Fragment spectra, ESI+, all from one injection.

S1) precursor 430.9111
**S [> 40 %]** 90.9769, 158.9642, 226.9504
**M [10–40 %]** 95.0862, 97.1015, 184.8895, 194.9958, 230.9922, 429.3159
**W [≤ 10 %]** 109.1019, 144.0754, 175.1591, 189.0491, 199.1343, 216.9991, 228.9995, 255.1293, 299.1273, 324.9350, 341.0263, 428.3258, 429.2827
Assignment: Likely inorganic or metal-containing ion. This scan alone may not settle the call. Retention time: 6.8 min.

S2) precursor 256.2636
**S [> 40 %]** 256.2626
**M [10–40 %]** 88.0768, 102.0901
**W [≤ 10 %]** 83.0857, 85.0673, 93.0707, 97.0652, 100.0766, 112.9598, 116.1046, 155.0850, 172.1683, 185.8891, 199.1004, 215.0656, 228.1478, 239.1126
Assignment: Ion C16H34NO+, likely [M+H]+ of C16H33NO; structure open. Retention time: 6.9 min.

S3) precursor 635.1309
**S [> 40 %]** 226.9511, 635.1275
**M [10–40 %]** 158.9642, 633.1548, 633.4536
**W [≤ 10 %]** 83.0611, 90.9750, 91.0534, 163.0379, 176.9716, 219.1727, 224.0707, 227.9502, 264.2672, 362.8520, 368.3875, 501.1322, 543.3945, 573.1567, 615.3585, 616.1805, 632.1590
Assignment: Likely inorganic or metal-containing ion. This scan alone may not settle the call. Retention time: 6.9 min.

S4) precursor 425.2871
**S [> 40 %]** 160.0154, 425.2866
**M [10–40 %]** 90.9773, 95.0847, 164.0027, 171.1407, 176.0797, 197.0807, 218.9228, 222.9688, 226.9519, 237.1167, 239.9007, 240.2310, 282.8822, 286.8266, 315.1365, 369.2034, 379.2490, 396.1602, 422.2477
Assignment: Best ion formula, uncertain: C22H42NaO6+. This scan alone may not settle the call. Much of the strong signal is not assigned to this ion. Retention time: 7.0 min.

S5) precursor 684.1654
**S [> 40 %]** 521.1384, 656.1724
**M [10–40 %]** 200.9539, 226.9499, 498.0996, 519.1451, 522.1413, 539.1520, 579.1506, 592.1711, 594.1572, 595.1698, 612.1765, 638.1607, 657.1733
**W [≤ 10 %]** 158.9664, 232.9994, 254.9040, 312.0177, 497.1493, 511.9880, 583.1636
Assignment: Neutral losses: CO to 656.1724, CH2O2 to 638.1607. No confident formula. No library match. Retention time: 7.0 min.

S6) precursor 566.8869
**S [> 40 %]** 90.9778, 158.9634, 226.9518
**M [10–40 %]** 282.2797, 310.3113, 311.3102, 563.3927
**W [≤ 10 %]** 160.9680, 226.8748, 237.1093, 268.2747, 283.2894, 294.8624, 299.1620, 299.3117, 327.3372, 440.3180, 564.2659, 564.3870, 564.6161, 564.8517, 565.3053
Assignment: Probably not a sample metabolite as such: salt cluster ion, C8O8F12Na5+. This scan alone may not settle the call. Retention time: 7.0 min.

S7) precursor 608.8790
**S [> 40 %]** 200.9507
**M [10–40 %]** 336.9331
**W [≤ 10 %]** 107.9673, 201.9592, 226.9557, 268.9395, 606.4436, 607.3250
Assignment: Likely inorganic or metal-containing ion. This scan alone may not settle the call. Retention time: 7.0 min.

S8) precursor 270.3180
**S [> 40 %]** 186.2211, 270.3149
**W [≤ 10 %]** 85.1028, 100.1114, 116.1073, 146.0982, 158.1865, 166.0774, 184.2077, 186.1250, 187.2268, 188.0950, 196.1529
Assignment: No confident formula. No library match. Retention time: 7.0 min.

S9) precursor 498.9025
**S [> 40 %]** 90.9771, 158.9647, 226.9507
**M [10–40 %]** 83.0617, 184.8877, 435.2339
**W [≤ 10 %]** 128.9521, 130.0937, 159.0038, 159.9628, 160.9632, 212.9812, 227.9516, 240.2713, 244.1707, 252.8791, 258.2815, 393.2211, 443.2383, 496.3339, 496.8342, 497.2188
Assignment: Likely inorganic or metal-containing ion. Retention time: 7.0 min.

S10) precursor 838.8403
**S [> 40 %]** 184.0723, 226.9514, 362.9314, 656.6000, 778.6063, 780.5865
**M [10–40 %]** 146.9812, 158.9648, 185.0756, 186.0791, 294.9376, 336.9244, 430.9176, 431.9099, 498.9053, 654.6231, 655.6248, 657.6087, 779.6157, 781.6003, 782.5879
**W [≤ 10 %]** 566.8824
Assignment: Probably not a sample metabolite as such: salt cluster ion, C12H12O24Na13+. Retention time: 7.0 min.

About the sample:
Acquired on: maXis
Run type: blank
Method: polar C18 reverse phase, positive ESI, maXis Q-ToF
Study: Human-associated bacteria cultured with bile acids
